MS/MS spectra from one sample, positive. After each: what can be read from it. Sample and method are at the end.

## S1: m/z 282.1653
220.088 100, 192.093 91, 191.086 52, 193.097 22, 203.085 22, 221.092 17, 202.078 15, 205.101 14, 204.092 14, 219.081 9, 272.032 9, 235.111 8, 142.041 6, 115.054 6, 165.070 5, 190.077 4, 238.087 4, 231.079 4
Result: Composition C13H25NNaO4+; not identified further. This ion alone may not settle the call. Some main peaks are unassigned, so the spectrum may be mixed. Observed at 424 s.

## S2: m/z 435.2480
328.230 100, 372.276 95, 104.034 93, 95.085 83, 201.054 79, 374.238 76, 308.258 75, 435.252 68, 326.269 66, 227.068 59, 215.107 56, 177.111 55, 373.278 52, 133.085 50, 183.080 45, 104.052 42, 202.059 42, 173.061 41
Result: Ranked ion formulas (unconfirmed): C20H39N2O6S+ (score 0.08, explains 100%). Observed at 429 s.

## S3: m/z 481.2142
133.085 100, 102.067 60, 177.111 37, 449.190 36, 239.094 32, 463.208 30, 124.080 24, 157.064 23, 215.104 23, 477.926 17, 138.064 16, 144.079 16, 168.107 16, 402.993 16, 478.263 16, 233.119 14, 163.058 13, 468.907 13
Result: Neutral losses: H2O to 463.208, CH4O to 449.190. Observed at 429 s.

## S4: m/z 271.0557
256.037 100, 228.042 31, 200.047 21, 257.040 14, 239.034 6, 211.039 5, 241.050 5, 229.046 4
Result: Ranked ion formulas (unconfirmed): C15H11O5+ (score 0.24, explains 97%). Observed at 431 s.

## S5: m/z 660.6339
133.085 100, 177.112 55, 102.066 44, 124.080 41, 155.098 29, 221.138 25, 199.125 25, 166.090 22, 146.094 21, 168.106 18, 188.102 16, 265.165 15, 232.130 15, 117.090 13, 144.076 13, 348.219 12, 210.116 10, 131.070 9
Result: Ranked ion formulas (unconfirmed): C42H82N3O2+ (score 0.33, explains 65%). Observed at 435 s.

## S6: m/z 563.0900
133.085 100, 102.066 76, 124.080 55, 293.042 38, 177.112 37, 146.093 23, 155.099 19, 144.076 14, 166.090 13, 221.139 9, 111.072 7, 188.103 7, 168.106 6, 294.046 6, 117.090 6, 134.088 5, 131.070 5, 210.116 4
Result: Best ion formula, uncertain: C30H20NaO10+. This ion alone may not settle the call. Observed at 435 s.

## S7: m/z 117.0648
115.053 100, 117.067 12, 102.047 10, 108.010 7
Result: Best ion formula, uncertain: C4H9N2O2+. Some main peaks are unassigned, so the spectrum may be mixed. Observed at 442 s.

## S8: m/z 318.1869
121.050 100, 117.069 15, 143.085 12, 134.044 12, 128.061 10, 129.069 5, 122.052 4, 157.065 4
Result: Best ion formula, uncertain: C15H28NO6+. This scan alone may not settle the call. Observed at 444 s.
Possible structures for C15H27NO6 [M+H]+ (probability): 3-hydroxyundecanoyl aspartic acid, CCCCCCCCC(O)CC(=O)NC(CC(=O)O)C(=O)O (in silico): 12% | not listed: 88%
Peaks: 117.069 C9H9+ | 121.050 C4H9O4+ | 129.069 C10H9+ | 134.044 C4H8NO4+ | 143.085 C11H11+ | 157.065 C11H9O+

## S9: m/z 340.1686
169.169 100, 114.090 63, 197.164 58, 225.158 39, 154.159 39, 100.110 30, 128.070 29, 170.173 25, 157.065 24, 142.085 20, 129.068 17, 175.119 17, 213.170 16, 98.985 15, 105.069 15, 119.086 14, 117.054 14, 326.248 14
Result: By mass alone: 169.169 C10H21N2+, 154.159 C10H20N+, 100.110 C6H14N+. Observed at 446 s.

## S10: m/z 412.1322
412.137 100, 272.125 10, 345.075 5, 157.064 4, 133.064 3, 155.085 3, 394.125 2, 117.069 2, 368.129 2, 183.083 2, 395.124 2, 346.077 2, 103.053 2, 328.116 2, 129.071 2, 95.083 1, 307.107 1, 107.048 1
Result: [M+Na]+ of C20H23NO7; best candidate, uncertain: AI-77-F, CC(C)CC(NC(=O)C(O)C1C=CC(=O)O1)C1Cc2cccc(O)c2C(=O)O1. This scan alone may not settle the call. Observed at 447 s.
Possible structures for C20H23NO7 [M+Na]+ (probability): AI-77-F, CC(C)CC(NC(=O)C(O)C1C=CC(=O)O1)C1Cc2cccc(O)c2C(=O)O1: 54% | not listed: 46%
Peaks: 107.048 C7H7O+ | 117.069 C9H9+ | 129.071 C10H9+ | 133.064 C9H9O+ | 155.085 C12H11+ | 157.064 C11H9O+ | 394.125 C20H21NNaO6+ (loss of H2O) | 412.137 C20H23NNaO7+ precursor

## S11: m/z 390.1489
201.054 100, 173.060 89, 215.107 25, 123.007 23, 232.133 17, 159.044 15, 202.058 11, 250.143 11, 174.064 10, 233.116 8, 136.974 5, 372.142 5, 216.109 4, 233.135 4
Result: Best ion formula, uncertain: C20H24NO7+. Observed at 448 s.
Peaks: 159.044 C10H7O2+ | 173.060 C11H9O2+ | 201.054 C12H9O3+ | 215.107 C14H15O2+ | 232.133 C14H18NO2+ | 233.116 C14H17O3+ | 250.143 C14H20NO3+ | 372.142 C20H22NO6+ (loss of H2O)

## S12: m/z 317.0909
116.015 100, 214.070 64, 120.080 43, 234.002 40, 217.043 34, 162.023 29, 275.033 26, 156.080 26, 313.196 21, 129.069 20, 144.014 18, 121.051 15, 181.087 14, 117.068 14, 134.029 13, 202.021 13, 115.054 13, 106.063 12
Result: By mass alone: 156.080 C11H10N+. Observed at 451 s.

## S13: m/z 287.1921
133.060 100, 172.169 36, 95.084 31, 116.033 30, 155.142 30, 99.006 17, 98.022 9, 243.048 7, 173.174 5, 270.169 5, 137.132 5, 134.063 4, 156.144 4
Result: Best ion formula, uncertain: C14H27N2O4+. This scan alone may not settle the call. Observed at 454 s.
Possible structures for C14H26N2O4 [M+H]+ (probability): Asn-C10:0, CCCCCCCCCC(=O)NC(CC(N)=O)C(=O)O (in silico): 7% | not listed: 93%
Peaks: 95.084 C7H11+ | 98.022 C4H4NO2+ | 99.006 C4H3O3+ | 116.033 C4H6NO3+ | 133.060 C4H9N2O3+ | 137.132 C10H17+ | 155.142 C10H19O+ | 172.169 C10H22NO+ | 270.169 C14H24NO4+ (loss of NH3)

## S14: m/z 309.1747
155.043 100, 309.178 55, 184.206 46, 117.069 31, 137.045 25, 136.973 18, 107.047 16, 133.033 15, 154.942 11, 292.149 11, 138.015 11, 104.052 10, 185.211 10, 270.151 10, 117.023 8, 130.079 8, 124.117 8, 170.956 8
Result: Best ion formula, uncertain: C14H26N2NaO4+. This ion alone may not settle the call. Observed at 454 s.
Peaks: 117.069 C9H9+ | 138.015 C4H5NNaO3+ | 184.206 C12H26N+ | 292.149 C14H23NNaO4+ (loss of NH3) | 309.178 C14H26N2NaO4+ precursor

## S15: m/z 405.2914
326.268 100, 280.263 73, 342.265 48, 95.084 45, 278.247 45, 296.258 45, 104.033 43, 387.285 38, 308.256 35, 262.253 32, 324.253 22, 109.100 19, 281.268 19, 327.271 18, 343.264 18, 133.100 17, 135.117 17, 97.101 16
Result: C20H41N2O6+; most likely C20H40N2O6 as [M+H]+. No structure assigned. Observed at 459 s.
Peaks: 95.084 C7H11+ | 97.101 C7H13+ | 104.033 C3H6NO3+ | 109.100 C8H13+ | 133.100 C10H13+ | 135.117 C10H15+ | 262.253 C18H32N+ | 278.247 C18H32NO+ | 280.263 C18H34NO+ | 296.258 C18H34NO2+ | 308.256 C19H34NO2+ (loss of CH7NO4) | 324.253 C19H34NO3+ (loss of CH7NO3) | 326.268 C19H36NO3+ (loss of CH5NO3) | 342.265 C19H36NO4+ (loss of CH5NO2) | 387.285 C20H39N2O5+ (loss of H2O)

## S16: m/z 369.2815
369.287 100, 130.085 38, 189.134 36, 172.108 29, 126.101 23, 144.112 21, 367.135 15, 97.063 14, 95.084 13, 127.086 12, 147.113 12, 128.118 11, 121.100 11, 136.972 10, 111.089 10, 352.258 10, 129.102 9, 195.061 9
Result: C19H37N4O3+; most likely C19H36N4O3 as [M+H]+. No structure assigned. This scan alone may not settle the call. Observed at 460 s.
Peaks: 95.084 C7H11+ | 97.063 C6H9O+ | 111.089 C6H11N2+ | 121.100 C9H13+ | 126.101 C6H12N3+ | 127.086 C6H11N2O+ | 128.118 C6H14N3+ | 129.102 C6H13N2O+ | 130.085 C6H12NO2+ | 144.112 C6H14N3O+ | 147.113 C6H15N2O2+ | 189.134 C7H17N4O2+ | 352.258 C19H34N3O3+ (loss of NH3) | 369.287 C19H37N4O3+ precursor

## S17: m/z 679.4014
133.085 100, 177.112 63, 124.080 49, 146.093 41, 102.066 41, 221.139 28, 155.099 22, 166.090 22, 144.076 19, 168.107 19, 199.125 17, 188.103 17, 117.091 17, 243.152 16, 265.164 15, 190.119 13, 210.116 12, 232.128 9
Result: [M+H]+ of C30H62O16; best candidate, uncertain: HO-PEG15-OH, OCCOCCOCCOCCOCCOCCOCCOCCOCCOCCOCCOCCOCCOCCOCCO. Observed at 460 s.
Possible structures for C30H62O16 [M+H]+ (probability): HO-PEG15-OH, OCCOCCOCCOCCOCCOCCOCCOCCOCCOCCOCCOCCOCCOCCOCCO: 61% | not listed: 39%
Peaks: 117.091 C6H13O2+ | 133.085 C6H13O3+ | 177.112 C8H17O4+ | 221.139 C10H21O5+ | 265.164 C12H25O6+

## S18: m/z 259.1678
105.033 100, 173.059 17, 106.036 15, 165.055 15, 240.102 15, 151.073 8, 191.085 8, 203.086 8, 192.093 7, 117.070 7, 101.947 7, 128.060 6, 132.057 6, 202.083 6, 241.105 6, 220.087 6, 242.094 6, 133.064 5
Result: C17H23O2+; most likely C17H22O2 as [M+H]+. No structure assigned. Observed at 462 s.
Possible structures for C17H22O2 [M+H]+ (probability): 3,7-dimethylocta-1,6-dien-3-yl benzoate, C=CC(C)(CCC=C(C)C)OC(=O)c1ccccc1: 33% | not listed: 67%
Peaks: 105.033 C7H5O+ | 117.070 C9H9+ | 133.064 C9H9O+ | 151.073 C9H11O2+ | 173.059 C11H9O2+ (loss of C6H14)

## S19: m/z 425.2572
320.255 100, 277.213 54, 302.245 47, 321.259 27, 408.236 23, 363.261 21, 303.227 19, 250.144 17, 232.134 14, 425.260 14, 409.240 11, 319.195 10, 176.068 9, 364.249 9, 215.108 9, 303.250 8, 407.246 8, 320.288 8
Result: Ranked ion formulas (unconfirmed): C22H37N2O6+ (score 0.17, explains 93%). Observed at 465 s.

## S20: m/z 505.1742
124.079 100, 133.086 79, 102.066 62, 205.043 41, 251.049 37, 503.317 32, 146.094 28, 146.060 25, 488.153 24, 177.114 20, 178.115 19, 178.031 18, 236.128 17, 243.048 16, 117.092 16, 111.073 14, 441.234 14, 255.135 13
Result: C28H29N2O5S+; most likely C28H28N2O5S as [M+H]+. No structure assigned. This scan alone may not settle the call. Observed at 466 s.
Peaks: 117.092 C6H13O2+ | 146.060 C9H8NO+ | 178.031 C9H8NOS+ | 205.043 C10H9N2OS+ | 243.048 C14H11O2S+ | 488.153 C28H26NO5S+ (loss of NH3)

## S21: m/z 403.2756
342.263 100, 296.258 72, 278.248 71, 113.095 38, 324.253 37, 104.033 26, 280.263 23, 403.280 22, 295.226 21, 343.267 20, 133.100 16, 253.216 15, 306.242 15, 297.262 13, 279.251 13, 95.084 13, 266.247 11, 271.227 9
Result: By mass alone: 104.033 C3H6NO3+. Ranked ion formulas (unconfirmed): C20H39N2O6+ (score 0.08, explains 100%). Observed at 467 s.

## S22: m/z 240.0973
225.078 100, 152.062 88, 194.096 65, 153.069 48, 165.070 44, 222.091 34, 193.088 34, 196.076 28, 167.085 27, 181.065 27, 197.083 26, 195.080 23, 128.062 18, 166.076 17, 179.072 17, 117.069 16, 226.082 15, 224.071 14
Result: Best ion formula, uncertain: C15H14NO2+. Observed at 468 s.
Peaks: 117.069 C9H9+ | 153.069 C12H9+ (loss of C3H5NO2) | 165.070 C13H9+ (loss of C2H5NO2) | 167.085 C13H11+ (loss of C2H3NO2) | 181.065 C13H9O+ (loss of C2H5NO) | 194.096 C14H12N+ (loss of CH2O2) | 195.080 C14H11O+ (loss of CH3NO) | 196.076 C13H10NO+ (loss of C2H4O) | 222.091 C15H12NO+ (loss of H2O) | 224.071 C14H10NO2+ (loss of CH4)

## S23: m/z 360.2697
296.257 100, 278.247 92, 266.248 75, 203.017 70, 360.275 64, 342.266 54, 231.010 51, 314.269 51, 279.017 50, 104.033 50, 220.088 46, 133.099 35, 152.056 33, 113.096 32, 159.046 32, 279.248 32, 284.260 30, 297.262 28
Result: Neutral losses: CH2O2 + H2O to 296.257. Ranked ion formulas (unconfirmed): C19H38NO5+ (score 0.27, explains 60%). Observed at 468 s.

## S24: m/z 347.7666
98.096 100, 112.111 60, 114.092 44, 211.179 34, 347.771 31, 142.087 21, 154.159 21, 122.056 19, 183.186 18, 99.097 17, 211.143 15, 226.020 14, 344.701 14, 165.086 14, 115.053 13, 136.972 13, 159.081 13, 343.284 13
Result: By mass alone: 112.111 C7H14N+, 98.096 C6H12N+. Observed at 469 s.

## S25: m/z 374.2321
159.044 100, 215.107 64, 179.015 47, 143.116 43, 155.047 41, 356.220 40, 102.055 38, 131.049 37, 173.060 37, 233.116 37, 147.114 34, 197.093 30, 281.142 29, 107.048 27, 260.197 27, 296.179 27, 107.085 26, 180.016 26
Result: Best ion formula, uncertain: C22H32NO4+. Observed at 470 s.
Peaks: 102.055 C4H8NO2+ | 107.048 C7H7O+ | 107.085 C8H11+ | 131.049 C9H7O+ | 147.114 C11H15+ | 155.047 C11H7O+ | 159.044 C10H7O2+ | 173.060 C11H9O2+ | 197.093 C14H13O+ | 215.107 C14H15O2+ | 233.116 C14H17O3+ | 260.197 C17H26NO+ | 356.220 C22H30NO3+ (loss of H2O)

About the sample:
Sample origin: Photorhabdus or Xenorhabdus
Acquired on: impact
Preparation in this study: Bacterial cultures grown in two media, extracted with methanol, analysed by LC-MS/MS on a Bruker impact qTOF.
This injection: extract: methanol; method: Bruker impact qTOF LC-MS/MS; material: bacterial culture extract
Title: PhotoXeno Thai screen
Accession: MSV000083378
